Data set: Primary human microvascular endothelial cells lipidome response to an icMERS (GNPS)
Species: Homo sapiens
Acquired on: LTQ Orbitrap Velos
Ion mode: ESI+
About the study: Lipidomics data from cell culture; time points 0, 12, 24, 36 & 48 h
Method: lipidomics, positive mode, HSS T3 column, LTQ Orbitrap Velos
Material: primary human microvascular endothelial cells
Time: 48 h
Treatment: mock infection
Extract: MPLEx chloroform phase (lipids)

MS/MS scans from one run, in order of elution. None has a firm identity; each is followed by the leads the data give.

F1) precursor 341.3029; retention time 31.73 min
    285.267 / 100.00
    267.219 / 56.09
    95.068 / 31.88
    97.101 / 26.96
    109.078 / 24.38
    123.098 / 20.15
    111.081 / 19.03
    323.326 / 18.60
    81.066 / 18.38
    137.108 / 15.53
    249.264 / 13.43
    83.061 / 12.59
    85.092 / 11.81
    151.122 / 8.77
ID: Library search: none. No confident formula. Fragments with one fitting formula: 111.081 C7H11O+, 97.101 C7H13+, 83.061 C4H7N2+.

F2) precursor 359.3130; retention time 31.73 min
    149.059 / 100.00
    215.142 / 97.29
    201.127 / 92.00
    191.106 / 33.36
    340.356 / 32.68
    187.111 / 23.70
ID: Ion formula probably C21H43O4+.

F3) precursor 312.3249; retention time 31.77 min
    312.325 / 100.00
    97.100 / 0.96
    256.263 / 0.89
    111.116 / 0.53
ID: Likely formula C20H41NO ([M+H]+, ion C20H42NO+). (p = 0.71).
Candidates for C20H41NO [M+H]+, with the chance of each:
  20-aminoicos-11-en-1-ol, NCCCCCCCCC=CCCCCCCCCCCO 14%
  Icosanamide, CCCCCCCCCCCCCCCCCCCC(N)=O 5%
  something else 81%
Assigned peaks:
  312.325 precursor
  256.263 C16H34NO+
  111.116 C8H15+
  97.100 C7H13+

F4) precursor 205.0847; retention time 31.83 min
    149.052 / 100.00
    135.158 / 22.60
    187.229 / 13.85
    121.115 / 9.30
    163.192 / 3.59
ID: Ion formula probably C12H13O3+. A better scan would help confirm this. Some main peaks are unassigned, so the spectrum may be mixed.

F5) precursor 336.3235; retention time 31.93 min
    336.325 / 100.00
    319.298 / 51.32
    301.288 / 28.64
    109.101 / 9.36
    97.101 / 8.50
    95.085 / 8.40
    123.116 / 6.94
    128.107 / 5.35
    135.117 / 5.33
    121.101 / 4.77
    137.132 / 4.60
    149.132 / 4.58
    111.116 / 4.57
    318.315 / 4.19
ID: A weak lead: FA 22:2 amide, C22H41NO, [M+H]+. (p = 0.81).
Assigned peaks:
  336.325 precursor
  319.298 C22H39O+
  318.315 C22H40N+
  301.288 C22H37+
  149.132 C11H17+
  137.132 C10H17+
  135.117 C10H15+
  128.107 C7H14NO+
  123.116 C9H15+
  121.101 C9H13+
  111.116 C8H15+
  109.101 C8H13+
  97.101 C7H13+
  95.085 C7H11+

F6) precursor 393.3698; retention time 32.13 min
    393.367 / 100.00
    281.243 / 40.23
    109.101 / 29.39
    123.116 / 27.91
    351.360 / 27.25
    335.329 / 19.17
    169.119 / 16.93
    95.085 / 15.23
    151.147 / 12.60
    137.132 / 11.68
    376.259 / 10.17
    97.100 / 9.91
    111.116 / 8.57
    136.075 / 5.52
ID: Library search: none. No confident formula. Neutral losses: C2H2O to 351.360. Fragments with one fitting formula: 151.147 C11H19+, 137.132 C10H17+, 136.075 C8H10NO+, 123.116 C9H15+, 111.116 C8H15+, 109.101 C8H13+, 97.100 C7H13+, 95.085 C7H11+.

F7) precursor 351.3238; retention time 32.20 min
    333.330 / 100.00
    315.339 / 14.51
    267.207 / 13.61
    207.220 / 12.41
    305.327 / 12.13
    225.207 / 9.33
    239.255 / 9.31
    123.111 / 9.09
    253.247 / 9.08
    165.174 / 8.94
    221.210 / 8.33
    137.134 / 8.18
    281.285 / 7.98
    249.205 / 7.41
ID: Composition C23H43O2+; not identified further. A better scan would help confirm this. Some main peaks are unassigned, so the spectrum may be mixed.

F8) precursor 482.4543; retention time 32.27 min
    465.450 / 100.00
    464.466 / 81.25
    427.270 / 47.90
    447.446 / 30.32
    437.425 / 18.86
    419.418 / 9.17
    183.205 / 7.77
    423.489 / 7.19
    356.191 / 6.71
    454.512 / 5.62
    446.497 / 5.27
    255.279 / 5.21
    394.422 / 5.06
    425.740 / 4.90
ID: Ion formula probably C30H60NO3+. This ion alone may not settle the call.

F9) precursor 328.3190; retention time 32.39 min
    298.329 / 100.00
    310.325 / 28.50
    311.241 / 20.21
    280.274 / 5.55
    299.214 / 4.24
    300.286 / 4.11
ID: Ion formula probably C20H42NO2+.

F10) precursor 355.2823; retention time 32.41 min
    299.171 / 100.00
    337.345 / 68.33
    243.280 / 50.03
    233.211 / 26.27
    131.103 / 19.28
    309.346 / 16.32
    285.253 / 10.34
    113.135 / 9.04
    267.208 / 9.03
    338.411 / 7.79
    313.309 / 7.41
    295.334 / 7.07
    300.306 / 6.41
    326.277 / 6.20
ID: Ion formula probably C21H39O4+.

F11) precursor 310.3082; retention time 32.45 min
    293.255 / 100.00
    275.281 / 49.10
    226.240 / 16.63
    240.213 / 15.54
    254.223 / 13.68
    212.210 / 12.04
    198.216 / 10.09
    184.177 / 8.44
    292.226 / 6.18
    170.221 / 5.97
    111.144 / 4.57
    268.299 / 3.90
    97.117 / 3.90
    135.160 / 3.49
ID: Ion formula probably C20H40NO+. A better scan would help confirm this. Some main peaks are unassigned, so the spectrum may be mixed.

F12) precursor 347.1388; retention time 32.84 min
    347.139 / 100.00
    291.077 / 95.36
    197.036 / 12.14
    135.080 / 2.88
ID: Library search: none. Formula candidates: C19H24O4P+ (score 0.82, explains 100%); C20H24ClO3+ (score 0.14, explains 100%). Top candidate: [M+H]+ of C19H23O4P. If C19H24O4P+: peaks explained: 291.077 C15H16O4P+, 197.036 C9H10O3P+. Neutral losses: C4H8 to 291.077.

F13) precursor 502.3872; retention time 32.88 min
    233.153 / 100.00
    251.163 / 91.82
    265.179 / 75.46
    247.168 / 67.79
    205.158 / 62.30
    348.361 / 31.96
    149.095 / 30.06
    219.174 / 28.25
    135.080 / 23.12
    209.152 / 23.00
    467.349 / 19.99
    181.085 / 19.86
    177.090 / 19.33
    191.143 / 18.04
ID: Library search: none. Formula candidates: C31H52NO4+ (score 0.89, explains 96%). If C31H52NO4+: peaks explained: 467.349 C31H47O3+, 348.361 C24H46N+, 265.179 C16H25O3+, 251.163 C15H23O3+, 247.168 C16H23O2+, 233.153 C15H21O2+, 219.174 C15H23O+, 209.152 C13H21O2+, 205.158 C14H21O+, 191.143 C13H19O+, 181.085 C10H13O3+, 177.090 C11H13O2+, 149.095 C10H13O+, 135.080 C9H11O+.

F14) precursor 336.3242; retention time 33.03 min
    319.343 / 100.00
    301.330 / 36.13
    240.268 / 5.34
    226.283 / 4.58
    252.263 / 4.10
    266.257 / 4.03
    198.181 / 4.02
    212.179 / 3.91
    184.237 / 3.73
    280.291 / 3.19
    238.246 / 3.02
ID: Composition C22H42NO+; not identified further. A better scan would help confirm this. Some main peaks are unassigned, so the spectrum may be mixed.

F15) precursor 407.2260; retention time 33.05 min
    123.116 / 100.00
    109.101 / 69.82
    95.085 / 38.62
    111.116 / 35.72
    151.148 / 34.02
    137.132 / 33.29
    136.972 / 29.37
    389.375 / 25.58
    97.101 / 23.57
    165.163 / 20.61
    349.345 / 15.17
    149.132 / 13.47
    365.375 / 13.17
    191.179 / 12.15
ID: Likely formula C20H38O4S2 ([M+H]+, ion C20H39O4S2+). (p = 0.76).
Assigned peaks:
  191.179 C14H23+
  165.163 C12H21+
  151.148 C11H19+
  149.132 C11H17+
  137.132 C10H17+
  136.972 C3H5O2S2+
  123.116 C9H15+
  111.116 C8H15+
  109.101 C8H13+
  97.101 C7H13+
  95.085 C7H11+

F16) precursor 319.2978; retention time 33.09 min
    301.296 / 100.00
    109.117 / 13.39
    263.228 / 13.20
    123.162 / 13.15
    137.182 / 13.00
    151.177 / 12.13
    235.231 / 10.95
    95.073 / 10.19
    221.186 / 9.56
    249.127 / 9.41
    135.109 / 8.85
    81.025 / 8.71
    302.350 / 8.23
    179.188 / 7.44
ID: Composition C22H39O+; not identified further. A better scan would help confirm this. Some main peaks are unassigned, so the spectrum may be mixed.

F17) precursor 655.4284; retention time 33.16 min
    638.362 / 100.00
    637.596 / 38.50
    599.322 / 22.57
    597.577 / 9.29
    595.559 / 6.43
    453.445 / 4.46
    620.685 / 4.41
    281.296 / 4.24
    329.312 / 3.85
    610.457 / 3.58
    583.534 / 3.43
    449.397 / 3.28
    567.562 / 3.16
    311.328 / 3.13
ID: Ion formula probably C38H59N2O7+. This ion alone may not settle the call. Some main peaks are unassigned, so the spectrum may be mixed.

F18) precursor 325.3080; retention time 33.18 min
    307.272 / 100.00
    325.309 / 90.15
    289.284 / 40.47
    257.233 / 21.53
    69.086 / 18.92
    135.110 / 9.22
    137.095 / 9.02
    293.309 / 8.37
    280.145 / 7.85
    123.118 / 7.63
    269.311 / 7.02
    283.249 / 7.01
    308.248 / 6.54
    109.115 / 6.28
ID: Composition C21H41O2+; not identified further. A better scan would help confirm this.

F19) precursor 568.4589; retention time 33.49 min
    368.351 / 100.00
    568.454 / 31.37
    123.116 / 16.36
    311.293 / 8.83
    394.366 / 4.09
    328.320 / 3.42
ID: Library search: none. No confident formula. Fragments with one fitting formula: 123.116 C9H15+.

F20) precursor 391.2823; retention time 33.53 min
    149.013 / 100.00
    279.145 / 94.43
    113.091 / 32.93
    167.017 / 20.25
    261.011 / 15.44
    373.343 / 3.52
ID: Ion formula probably C24H39O4+. Some main peaks are unassigned, so the spectrum may be mixed.

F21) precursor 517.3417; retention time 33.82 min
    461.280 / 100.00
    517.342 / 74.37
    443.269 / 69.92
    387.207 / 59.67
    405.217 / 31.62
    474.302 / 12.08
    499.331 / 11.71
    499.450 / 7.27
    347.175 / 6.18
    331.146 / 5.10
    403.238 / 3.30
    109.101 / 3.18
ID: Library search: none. Formula candidates: C31H50O4P+ (score 0.50, explains 83%). If C31H50O4P+: main product ions: 499.331 C31H48O3P+, 461.280 C27H42O4P+, 443.269 C27H40O3P+, 405.217 C23H34O4P+, 387.207 C23H32O3P+, 347.175 C20H28O3P+, 331.146 C19H24O3P+. Neutral losses: H2O to 499.331, C4H8 to 461.280.

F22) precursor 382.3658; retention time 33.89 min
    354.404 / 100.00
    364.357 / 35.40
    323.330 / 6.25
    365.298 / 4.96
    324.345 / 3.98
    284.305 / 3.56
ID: Composition C24H48NO2+; not identified further. A better scan would help confirm this. Some main peaks are unassigned, so the spectrum may be mixed.

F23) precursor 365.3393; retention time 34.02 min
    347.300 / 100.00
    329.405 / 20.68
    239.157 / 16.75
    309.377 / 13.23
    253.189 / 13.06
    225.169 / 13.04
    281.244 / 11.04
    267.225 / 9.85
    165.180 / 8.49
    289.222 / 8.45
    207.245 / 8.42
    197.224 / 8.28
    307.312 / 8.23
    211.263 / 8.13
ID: Composition C24H45O2+; not identified further. A better scan would help confirm this. Some main peaks are unassigned, so the spectrum may be mixed.

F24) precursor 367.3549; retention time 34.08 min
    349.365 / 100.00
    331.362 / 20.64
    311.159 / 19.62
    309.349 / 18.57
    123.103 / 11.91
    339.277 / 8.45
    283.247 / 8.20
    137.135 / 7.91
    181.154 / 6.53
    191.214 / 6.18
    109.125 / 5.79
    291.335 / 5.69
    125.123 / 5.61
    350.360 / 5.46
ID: Ion formula probably C24H47O2+. Some main peaks are unassigned, so the spectrum may be mixed.

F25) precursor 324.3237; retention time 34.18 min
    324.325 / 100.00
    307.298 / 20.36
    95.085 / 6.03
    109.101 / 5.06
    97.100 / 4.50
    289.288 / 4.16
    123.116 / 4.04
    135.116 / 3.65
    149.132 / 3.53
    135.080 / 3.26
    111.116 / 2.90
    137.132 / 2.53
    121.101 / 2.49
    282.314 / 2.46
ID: A weak lead: FA 21:1 amide, C21H41NO, [M+H]+. (p = 0.63).
Assigned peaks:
  324.325 precursor
  307.298 C21H39O+
  289.288 C21H37+
  282.314 C19H40N+
  149.132 C11H17+
  137.132 C10H17+
  135.116 C10H15+
  123.116 C9H15+
  121.101 C9H13+
  111.116 C8H15+
  109.101 C8H13+
  97.100 C7H13+
  95.085 C7H11+

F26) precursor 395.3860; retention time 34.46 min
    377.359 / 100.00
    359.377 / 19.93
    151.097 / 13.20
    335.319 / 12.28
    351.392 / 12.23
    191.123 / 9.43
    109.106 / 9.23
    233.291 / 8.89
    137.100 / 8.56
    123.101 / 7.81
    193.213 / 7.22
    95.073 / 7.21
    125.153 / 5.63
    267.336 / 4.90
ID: Composition C26H51O2+; not identified further. A better scan would help confirm this. Some main peaks are unassigned, so the spectrum may be mixed.

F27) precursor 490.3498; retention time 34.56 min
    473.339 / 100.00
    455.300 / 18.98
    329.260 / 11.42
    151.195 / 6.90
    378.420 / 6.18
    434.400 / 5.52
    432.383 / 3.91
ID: Ion formula probably C29H48NO5+. A better scan would help confirm this.

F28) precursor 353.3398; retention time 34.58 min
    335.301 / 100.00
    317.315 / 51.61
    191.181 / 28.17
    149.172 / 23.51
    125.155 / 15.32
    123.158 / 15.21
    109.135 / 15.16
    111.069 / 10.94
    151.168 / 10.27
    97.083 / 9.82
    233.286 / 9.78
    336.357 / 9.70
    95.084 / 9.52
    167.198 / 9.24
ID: Composition C23H45O2+; not identified further. A better scan would help confirm this.

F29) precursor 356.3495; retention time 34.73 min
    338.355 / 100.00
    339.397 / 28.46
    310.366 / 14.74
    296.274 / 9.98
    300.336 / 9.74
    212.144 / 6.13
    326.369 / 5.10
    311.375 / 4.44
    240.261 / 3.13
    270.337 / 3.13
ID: Ion formula probably C22H46NO2+. A better scan would help confirm this.
